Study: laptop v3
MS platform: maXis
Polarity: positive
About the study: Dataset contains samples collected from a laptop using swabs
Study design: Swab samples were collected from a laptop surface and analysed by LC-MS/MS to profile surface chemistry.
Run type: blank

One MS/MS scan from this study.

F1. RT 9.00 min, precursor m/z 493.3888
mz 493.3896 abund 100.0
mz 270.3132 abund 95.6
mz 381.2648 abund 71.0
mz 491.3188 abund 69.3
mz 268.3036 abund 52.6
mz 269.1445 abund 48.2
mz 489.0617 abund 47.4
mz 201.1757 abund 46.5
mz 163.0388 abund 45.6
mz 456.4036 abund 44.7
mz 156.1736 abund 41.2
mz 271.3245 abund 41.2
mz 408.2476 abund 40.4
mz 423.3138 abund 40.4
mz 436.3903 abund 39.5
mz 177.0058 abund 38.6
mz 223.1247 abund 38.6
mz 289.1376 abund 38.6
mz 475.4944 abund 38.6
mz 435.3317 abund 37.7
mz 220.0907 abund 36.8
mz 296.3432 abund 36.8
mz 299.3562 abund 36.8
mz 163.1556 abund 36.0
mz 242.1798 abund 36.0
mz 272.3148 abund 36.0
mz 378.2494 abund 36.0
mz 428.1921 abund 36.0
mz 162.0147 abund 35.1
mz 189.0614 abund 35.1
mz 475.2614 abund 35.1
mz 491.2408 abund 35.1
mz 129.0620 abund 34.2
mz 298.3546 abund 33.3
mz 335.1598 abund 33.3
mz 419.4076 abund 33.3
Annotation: Main product ions: 381.2648 C22H37O5+, 163.0388 C9H7O3+. Best ion formula, uncertain: C30H53O5+. Much of the strong signal is not assigned to this ion.
